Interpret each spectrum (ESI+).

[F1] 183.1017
[58.9382, 50], [72.9377, 99], [81.0704, 93] = C6H9+, [93.0703, 118] = C7H9+ (loss of C3H6O3), [95.0492, 606] = C6H7O+ (loss of C4H8O2), [95.0858, 189] = C7H11+ (loss of C3H4O3), [95.9621, 63], [97.0652, 121] = C6H9O+ (loss of C4H6O2), [99.0439, 111] = C5H7O2+ (loss of C5H8O), [109.0647, 83] = C7H9O+ (loss of C3H6O2), [113.9639, 999], [119.0861, 101] = C9H11+ (loss of CH2O2 + H2O), [123.0442, 757] = C7H7O2+ (loss of C3H8O), [123.0804, 489], [125.0600, 407] = C7H9O2+ (loss of C3H6O), [131.9744, 376], [133.0291, 238], [137.0601, 129] = C8H9O2+ (loss of C2H6O), [137.0963, 168] = C9H13O+ (loss of CH2O2), [140.0473, 159] = C7H8O3+•, [141.9595, 244], [147.0800, 85] = C10H11O+ (loss of 2 H2O), [155.0712, 273] = C8H11O3+ (loss of C2H4), [159.9700, 214], [165.0912, 312] = C10H13O2+ (loss of H2O), [183.1015, 146] = C10H15O3+ (precursor)
Interpretation: Ion C10H15O3+, likely [M+H]+ of C10H14O3; structure open. Confidence 0.81. Retention 0.0 min.

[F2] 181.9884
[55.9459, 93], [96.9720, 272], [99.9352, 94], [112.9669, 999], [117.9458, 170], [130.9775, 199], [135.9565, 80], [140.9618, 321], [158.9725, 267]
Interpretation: Likely inorganic or metal-containing ion. Confidence 0.80. Retention 0.2 min.

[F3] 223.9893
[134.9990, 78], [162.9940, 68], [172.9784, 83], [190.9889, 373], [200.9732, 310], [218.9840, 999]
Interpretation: Likely metal adduct ion. Confidence 0.58. Retention 0.2 min.

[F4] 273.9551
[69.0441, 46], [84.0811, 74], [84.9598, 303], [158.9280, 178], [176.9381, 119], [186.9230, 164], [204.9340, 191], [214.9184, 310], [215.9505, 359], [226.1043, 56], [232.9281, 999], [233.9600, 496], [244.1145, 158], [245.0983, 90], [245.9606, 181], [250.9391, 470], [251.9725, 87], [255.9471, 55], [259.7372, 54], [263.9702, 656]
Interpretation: Likely inorganic or metal-containing ion. Confidence 0.80. Retention 0.2 min.

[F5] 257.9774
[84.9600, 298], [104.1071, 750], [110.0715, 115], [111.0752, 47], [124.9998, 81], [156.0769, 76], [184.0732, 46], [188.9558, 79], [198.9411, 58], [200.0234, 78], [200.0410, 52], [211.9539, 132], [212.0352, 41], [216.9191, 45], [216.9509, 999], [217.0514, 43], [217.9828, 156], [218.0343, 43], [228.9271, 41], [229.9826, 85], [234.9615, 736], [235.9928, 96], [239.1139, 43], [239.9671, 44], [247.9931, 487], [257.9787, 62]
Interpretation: Likely inorganic or metal-containing ion. Confidence 0.80. Retention 0.2 min.

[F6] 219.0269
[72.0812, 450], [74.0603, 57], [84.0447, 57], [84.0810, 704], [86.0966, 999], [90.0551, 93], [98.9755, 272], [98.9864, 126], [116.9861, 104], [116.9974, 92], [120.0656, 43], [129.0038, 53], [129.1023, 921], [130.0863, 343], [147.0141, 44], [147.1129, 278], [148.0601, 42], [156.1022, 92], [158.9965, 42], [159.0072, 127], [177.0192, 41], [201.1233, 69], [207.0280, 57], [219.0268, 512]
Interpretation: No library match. No confident formula. Low-mass fragments fit 90.0551 C3H8NO2+, 84.0447 C4H6NO+, 74.0603 C3H8NO+. Retention 0.2 min.

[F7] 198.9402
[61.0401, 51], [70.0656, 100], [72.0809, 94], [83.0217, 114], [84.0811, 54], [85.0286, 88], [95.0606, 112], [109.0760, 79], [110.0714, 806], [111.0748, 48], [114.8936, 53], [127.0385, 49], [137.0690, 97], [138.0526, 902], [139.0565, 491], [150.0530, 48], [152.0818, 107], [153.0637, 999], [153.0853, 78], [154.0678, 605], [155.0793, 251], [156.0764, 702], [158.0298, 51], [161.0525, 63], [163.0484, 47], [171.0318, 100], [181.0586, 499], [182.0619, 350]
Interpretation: Likely inorganic or metal-containing ion. A better scan would help confirm this. Confidence 0.78. Retention 0.2 min.

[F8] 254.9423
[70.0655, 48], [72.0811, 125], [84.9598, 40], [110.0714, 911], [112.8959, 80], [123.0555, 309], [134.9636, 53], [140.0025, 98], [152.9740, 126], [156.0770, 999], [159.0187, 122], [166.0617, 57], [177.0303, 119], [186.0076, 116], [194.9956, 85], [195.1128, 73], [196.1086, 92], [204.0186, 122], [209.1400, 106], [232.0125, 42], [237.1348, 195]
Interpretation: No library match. No confident formula. Retention 0.2 min.

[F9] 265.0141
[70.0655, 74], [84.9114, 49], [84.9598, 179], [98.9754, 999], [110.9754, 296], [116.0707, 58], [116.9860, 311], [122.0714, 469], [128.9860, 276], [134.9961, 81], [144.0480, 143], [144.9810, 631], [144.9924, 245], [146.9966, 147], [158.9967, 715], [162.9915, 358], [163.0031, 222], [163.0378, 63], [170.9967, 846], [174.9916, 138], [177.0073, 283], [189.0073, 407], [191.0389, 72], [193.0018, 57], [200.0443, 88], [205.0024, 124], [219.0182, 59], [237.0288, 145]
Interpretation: Likely calcium adduct ion: CaC12H10O3Na+. Confidence 0.73. Retention 0.2 min.

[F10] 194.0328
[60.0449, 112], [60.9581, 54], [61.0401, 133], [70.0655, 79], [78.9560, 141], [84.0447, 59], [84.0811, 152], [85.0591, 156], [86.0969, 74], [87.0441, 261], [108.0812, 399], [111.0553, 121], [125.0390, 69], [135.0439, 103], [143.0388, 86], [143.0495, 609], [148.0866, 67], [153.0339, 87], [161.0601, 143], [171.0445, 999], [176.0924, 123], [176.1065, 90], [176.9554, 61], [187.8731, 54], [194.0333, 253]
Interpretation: Best ion formula, uncertain: C6H9KN3O2+. This ion alone may not settle the call. Much of the strong signal is not assigned to this ion. Retention 0.3 min.

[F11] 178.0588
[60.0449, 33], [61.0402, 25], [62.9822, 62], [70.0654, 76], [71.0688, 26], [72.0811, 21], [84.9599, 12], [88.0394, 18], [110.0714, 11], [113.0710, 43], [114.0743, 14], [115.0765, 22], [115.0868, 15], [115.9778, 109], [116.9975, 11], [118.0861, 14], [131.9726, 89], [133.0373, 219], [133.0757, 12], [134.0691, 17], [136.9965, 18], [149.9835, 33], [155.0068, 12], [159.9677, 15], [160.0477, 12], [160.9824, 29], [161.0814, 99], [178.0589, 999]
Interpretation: [M+Na]+ of C6H9N3O2; best candidate, uncertain: histidine, NC(Cc1c[nH]cn1)C(=O)O. Retention 0.3 min.

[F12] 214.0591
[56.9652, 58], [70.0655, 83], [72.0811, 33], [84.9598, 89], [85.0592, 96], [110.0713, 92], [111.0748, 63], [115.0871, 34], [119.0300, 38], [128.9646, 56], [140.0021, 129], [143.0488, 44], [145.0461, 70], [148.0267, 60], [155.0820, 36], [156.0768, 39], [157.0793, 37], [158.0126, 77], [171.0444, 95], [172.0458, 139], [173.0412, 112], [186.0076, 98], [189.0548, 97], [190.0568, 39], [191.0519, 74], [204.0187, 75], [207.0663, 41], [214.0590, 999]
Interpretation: Ion formula C6H13KN3O3+; adduct and structure open. This ion alone may not settle the call. Retention 0.3 min.

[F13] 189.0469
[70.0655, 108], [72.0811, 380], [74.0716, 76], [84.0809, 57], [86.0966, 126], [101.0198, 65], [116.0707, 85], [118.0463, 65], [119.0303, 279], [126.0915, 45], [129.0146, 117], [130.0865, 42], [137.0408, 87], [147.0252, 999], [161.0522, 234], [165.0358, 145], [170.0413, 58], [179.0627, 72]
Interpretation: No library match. No confident formula. Mass differences fit CO to 161.0522. Low-mass fragments fit 116.0707 C5H10NO2+. Retention 0.3 min.

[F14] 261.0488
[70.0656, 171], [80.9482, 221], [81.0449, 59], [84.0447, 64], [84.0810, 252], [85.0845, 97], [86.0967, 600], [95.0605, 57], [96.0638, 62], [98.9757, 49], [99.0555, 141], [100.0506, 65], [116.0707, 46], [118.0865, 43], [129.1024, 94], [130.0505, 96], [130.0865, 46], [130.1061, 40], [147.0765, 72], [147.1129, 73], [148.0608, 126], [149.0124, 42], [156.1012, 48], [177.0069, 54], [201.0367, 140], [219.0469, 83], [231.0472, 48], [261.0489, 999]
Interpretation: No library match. No confident formula. Low-mass fragments fit 148.0608 C5H10NO4+, 147.0765 C5H11N2O3+, 130.0505 C5H8NO3+, 100.0506 C3H6N3O+, 99.0555 C4H7N2O+, 95.0605 C5H7N2+, 84.0447 C4H6NO+, 81.0449 C4H5N2+, 70.0656 C4H8N+. Retention 0.3 min.

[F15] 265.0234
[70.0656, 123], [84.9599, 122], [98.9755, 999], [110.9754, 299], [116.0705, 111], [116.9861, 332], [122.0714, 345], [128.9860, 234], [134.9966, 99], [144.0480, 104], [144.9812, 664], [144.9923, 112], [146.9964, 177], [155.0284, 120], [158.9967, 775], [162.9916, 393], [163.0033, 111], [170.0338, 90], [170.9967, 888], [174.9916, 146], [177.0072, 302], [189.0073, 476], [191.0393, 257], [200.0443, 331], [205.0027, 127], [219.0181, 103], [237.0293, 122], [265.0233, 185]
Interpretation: Likely calcium adduct ion: CaC7H13O8+. Confidence 0.97. Retention 0.3 min.

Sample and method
Organism: Homo sapiens
Mass spectrometer: Q Exactive
Material: skin swab
Study: Pharm vs Control Skin study
